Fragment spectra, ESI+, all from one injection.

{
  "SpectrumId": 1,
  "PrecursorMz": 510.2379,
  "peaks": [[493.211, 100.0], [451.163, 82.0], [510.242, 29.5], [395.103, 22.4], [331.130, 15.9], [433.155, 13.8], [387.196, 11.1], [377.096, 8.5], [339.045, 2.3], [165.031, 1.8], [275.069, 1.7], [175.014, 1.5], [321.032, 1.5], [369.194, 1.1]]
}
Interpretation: Neutral losses: NH3 to 493.211, C3H9N to 451.163. Candidate ion formulas, none certain: C31H32N3O4+ (score 0.40, explains 88%). It comes off at 0.8 min.

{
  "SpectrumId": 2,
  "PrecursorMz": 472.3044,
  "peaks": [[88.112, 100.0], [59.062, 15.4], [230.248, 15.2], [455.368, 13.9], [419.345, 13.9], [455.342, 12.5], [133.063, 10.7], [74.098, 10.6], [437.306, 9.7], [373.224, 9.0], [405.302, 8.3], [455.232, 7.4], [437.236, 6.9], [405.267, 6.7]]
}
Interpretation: Low-mass fragments fit 88.112 C5H14N+. It comes off at 0.9 min.

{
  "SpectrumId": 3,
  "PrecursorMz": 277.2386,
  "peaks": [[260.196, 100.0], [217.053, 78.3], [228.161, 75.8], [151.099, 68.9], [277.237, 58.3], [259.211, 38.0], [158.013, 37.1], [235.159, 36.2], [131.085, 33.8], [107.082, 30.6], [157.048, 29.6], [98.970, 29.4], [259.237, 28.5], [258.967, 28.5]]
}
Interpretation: Not annotated. It comes off at 1.1 min.

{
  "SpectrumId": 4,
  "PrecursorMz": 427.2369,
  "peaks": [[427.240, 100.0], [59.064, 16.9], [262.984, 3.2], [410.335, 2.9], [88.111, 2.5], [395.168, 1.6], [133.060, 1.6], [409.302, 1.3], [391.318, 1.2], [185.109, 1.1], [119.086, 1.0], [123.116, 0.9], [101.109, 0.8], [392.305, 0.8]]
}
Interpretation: Low-mass fragments fit 123.116 C9H15+, 119.086 C9H11+. It comes off at 1.1 min.

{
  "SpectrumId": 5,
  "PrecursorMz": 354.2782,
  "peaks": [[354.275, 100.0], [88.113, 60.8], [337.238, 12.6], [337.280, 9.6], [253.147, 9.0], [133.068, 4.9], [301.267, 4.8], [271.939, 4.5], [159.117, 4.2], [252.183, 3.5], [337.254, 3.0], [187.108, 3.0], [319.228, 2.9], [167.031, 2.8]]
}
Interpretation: Candidate ion formulas, none certain: C24H36NO+ (score 0.55, explains 44%). Top candidate: [M+H]+ of C24H35NO. Assuming C24H36NO+: fragment formulas: 337.254 C24H33O+, 159.117 C12H15+, 88.113 C5H14N+. It comes off at 1.1 min.

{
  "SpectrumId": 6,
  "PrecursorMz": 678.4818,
  "peaks": [[678.478, 100.0, "precursor"], [618.185, 15.2], [661.454, 13.5, "C35H65O11+"], [291.230, 2.7, "C19H31O2+"], [617.177, 2.1], [133.085, 1.6, "C6H13O3+"], [247.207, 1.2], [177.111, 1.2, "C8H17O4+"], [335.259, 1.1, "C21H35O3+"], [184.074, 0.9], [535.314, 0.8], [660.387, 0.7], [89.060, 0.7, "C4H9O2+"], [616.174, 0.6]]
}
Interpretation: Ion formula probably C35H68NO11+. It comes off at 1.4 min.

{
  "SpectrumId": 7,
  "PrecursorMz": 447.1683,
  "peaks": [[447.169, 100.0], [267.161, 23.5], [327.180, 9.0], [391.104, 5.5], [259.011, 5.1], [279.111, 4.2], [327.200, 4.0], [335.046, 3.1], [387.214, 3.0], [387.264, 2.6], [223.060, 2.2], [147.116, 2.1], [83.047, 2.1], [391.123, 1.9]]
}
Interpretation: Neutral losses: C4H8 to 391.104. Low-mass fragments fit 147.116 C11H15+. It comes off at 1.5 min.

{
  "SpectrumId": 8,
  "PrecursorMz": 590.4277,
  "peaks": [[590.426, 100.0, "precursor"], [573.398, 18.2, "C31H57O9+"], [531.242, 6.4], [291.236, 3.8], [407.252, 3.2], [447.261, 2.8, "C22H39O9+"], [247.206, 2.8, "C17H27O+"], [385.271, 2.6], [133.088, 2.4], [573.315, 2.2], [335.260, 2.1], [531.270, 2.0], [279.159, 1.6, "C16H23O4+"], [146.978, 1.5]]
}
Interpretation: [M+NH4]+ of C31H56O9; a weak lead is CCCCCCCCCc1ccc(OCCOCCOCCOCCOCCOCCOCCOCCO)cc1 or something close to it. It comes off at 1.5 min.
Chance of each structure for C31H56O9 [M+NH4]+: CCCCCCCCCc1ccc(OCCOCCOCCOCCOCCOCCOCCOCCO)cc1, p=0.33 | CCCCCCC(C)(C)c1ccc(OCCOCCOCCOCCOCCOCCOCCOCCO)cc1, p=0.11 | CCCCC(CCCC)c1ccc(OCCOCCOCCOCCOCCOCCOCCOCCO)cc1, p=0.04 | CCC(C)CCC(CC)c1ccc(OCCOCCOCCOCCOCCOCCOCCOCCO)cc1, p=0.04 | not listed, p=0.48

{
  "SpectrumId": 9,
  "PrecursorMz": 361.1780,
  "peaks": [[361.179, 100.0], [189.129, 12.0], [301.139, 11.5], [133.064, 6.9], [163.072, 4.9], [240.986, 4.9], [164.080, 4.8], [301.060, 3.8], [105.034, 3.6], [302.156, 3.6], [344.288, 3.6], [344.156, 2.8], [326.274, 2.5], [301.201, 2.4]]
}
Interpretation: Composition C22H26NaO3+; not identified further. Another ion of the same compound would help confirm this. It comes off at 1.5 min.

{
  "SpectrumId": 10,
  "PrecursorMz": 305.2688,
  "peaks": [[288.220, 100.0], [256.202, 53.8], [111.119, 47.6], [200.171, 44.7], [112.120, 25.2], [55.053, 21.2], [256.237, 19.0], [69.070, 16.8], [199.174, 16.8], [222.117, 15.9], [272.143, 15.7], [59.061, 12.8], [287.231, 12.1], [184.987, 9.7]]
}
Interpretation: Low-mass fragments fit 69.070 C5H9+, 59.061 C2H7N2+. It comes off at 1.6 min.

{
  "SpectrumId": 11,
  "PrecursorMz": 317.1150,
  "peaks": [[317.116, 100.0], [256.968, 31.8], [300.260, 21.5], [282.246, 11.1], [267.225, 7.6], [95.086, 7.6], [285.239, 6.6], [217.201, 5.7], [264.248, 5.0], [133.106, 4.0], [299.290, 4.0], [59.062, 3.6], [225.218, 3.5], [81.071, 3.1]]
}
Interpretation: Low-mass fragments fit 95.086 C7H11+. It comes off at 1.6 min.

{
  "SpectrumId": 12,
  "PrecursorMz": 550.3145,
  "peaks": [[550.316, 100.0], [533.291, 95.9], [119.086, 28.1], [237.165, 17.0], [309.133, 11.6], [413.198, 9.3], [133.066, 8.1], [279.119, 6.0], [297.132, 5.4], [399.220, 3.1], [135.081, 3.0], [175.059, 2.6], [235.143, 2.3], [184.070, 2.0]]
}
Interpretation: Low-mass fragments fit 119.086 C9H11+. It comes off at 1.7 min.

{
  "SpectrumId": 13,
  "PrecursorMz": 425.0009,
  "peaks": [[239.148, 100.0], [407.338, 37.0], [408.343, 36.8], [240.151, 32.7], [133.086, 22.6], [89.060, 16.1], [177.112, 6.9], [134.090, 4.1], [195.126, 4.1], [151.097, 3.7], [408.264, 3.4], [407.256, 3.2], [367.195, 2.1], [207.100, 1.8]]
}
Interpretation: Low-mass fragments fit 133.086 C6H13O3+, 89.060 C4H9O2+. Commonly read as 133.086 (polyethylene glycol unit), 89.060 (polyethylene glycol unit), though other structures fit. It comes off at 1.7 min.

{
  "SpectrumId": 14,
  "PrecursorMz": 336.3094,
  "peaks": [[151.096, 100.0, "C6H15O4+"], [319.284, 44.9, "C18H39O4+"], [336.311, 40.6, "precursor"], [89.060, 18.9], [133.086, 7.7], [169.158, 3.6], [107.070, 1.3]]
}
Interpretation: [M+NH4]+ of C18H38O4; a weak lead is Triethylene Glycol Monododecyl Ether, CCCCCCCCCCCCOCCOCCOCCO or something close to it. It comes off at 1.8 min.
Chance of each structure for C18H38O4 [M+NH4]+: Triethylene Glycol Monododecyl Ether, CCCCCCCCCCCCOCCOCCOCCO, p=0.70 | 2-[2-[2-(10-methylundecoxy)ethoxy]ethoxy]ethanol, CC(C)CCCCCCCCCOCCOCCOCCO, p=0.06 | 2-[2-[2-(3-methylundecoxy)ethoxy]ethoxy]ethanol, CCCCCCCCC(C)CCOCCOCCOCCO, p=0.05 | 2-[2-[2-(9-methylundecoxy)ethoxy]ethoxy]ethanol, CCC(C)CCCCCCCCOCCOCCOCCO, p=0.04 | 2-[2-[2-(5-methylundecoxy)ethoxy]ethoxy]ethanol, CCCCCCC(C)CCCCOCCOCCOCCO, p=0.03 | not listed, p=0.12

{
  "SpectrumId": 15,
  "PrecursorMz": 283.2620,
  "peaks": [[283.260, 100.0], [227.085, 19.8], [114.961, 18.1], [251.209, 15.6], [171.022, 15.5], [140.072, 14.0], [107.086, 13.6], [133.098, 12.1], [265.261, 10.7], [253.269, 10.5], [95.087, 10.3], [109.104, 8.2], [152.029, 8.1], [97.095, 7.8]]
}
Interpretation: Not annotated. It comes off at 1.9 min.

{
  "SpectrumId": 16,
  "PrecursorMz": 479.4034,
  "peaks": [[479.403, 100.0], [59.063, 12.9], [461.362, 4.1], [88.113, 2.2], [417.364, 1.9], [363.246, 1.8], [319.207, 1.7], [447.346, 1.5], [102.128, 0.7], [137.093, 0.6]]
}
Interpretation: Ion formula probably C25H55N2O6+. Another ion of the same compound would help confirm this. It comes off at 2.1 min.

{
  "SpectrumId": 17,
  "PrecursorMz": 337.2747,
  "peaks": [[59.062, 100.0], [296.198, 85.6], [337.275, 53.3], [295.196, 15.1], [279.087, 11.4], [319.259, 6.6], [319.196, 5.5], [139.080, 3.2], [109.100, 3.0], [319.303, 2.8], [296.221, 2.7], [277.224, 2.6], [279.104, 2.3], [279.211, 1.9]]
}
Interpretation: Ion formula probably C21H37O3+. Much of the strong signal is not assigned to this ion. It comes off at 2.2 min.

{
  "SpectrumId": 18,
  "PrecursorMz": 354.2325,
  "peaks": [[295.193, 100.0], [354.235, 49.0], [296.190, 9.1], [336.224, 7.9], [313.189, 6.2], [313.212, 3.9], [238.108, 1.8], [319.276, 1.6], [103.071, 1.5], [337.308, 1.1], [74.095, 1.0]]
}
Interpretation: No annotation. It comes off at 2.3 min.

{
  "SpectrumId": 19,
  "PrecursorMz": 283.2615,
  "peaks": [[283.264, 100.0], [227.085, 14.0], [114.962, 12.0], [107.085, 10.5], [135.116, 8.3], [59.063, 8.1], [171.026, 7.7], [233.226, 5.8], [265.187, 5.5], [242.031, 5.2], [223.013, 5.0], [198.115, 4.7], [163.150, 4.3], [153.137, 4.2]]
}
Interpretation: Unassigned. It comes off at 2.4 min.

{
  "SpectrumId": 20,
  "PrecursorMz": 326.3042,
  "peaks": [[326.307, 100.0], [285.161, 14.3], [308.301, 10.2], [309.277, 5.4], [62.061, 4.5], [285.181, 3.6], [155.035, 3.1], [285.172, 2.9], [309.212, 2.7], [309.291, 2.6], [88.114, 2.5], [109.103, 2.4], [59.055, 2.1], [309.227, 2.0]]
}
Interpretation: Neutral losses: NH3 to 309.277. Low-mass fragments fit 62.061 C2H8NO+. It comes off at 2.5 min.

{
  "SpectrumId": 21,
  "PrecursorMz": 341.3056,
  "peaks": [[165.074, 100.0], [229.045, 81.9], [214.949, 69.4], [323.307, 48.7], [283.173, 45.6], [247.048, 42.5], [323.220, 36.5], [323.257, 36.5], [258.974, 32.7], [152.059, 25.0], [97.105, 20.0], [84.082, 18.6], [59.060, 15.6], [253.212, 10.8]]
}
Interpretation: Low-mass fragments fit 59.060 C2H7N2+. It comes off at 2.5 min.

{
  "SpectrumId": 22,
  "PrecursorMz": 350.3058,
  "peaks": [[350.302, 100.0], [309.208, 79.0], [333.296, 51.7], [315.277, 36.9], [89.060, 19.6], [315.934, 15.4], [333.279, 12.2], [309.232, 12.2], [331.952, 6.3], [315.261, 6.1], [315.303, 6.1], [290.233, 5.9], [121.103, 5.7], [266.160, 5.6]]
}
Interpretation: Neutral losses: NH3 to 333.279. Low-mass fragments fit 89.060 C4H9O2+. Commonly read as 89.060 (polyethylene glycol unit), though other structures fit. It comes off at 2.5 min.

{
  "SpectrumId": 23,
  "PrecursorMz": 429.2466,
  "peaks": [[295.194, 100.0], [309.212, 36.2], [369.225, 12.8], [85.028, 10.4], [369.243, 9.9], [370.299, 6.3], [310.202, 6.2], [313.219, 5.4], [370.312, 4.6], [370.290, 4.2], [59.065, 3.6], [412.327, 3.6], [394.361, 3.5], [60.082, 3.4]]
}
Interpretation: Neutral losses: C2H4O2 to 369.225. Low-mass fragments fit 85.028 C4H5O2+. It comes off at 2.6 min.

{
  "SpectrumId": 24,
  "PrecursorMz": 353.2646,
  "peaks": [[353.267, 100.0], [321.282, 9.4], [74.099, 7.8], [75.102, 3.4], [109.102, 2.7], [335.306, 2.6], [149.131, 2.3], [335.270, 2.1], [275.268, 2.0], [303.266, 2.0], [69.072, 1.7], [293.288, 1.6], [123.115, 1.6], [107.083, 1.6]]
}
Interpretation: Unknown. It comes off at 2.8 min.

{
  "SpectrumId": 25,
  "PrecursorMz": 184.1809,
  "peaks": [[184.181, 100.0, "precursor"], [101.107, 69.1, "C5H13N2+"], [84.080, 22.4, "C5H10N+"], [82.996, 18.9], [124.027, 14.9], [125.109, 11.9], [143.055, 10.6], [101.011, 10.1], [125.025, 6.6], [59.061, 6.3], [166.086, 6.1], [142.137, 4.2], [143.016, 2.8], [101.073, 2.4]]
}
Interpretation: Ion formula probably C10H22N3+. Another ion of the same compound would help confirm this. It comes off at 2.9 min.

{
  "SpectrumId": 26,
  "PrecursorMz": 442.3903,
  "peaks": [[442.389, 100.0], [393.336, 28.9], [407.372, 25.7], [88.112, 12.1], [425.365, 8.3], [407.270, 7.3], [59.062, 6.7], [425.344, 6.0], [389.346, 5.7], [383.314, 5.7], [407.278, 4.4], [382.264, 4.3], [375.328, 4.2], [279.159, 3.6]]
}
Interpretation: Ion formula probably C26H52NO4+. It comes off at 2.9 min.

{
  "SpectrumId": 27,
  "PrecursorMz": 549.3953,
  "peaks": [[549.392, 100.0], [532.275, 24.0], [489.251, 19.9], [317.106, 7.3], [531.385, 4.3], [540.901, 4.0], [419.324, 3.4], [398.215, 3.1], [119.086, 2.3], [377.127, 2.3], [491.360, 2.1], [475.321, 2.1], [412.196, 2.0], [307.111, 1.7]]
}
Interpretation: Neutral losses: H2O to 531.385. Low-mass fragments fit 119.086 C9H11+. It comes off at 3.3 min.

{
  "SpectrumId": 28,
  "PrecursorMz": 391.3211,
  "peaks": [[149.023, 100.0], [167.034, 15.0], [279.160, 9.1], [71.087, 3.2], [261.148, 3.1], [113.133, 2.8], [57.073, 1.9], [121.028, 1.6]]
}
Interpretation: Ion formula probably C25H43O3+. The call may need more than this one scan. It comes off at 3.5 min.

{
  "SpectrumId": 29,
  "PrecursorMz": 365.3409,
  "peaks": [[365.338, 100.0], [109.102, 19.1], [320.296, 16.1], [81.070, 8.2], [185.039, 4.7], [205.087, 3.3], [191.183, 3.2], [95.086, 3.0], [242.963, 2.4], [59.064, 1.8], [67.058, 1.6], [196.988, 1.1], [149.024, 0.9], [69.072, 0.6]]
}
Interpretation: Low-mass fragments fit 95.086 C7H11+, 81.070 C6H9+. It comes off at 3.6 min.

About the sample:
Species: Mus musculus
Study design: Tibialis anterior muscle from wild type mice and mdx/mTR mice, a model of muscular dystrophy, was profiled by metabolomics and shotgun lipidomics. The two genotype groups (6 mice each) are compared.
Sample: material: tibialis anterior skeletal muscle; genotype: wild type; method: positive mode
Project: Metabolomics Workbench ST000753 - GNPS - Comparison of the metabolome and lipidome of wild type and mdx/mTR mice
Keywords: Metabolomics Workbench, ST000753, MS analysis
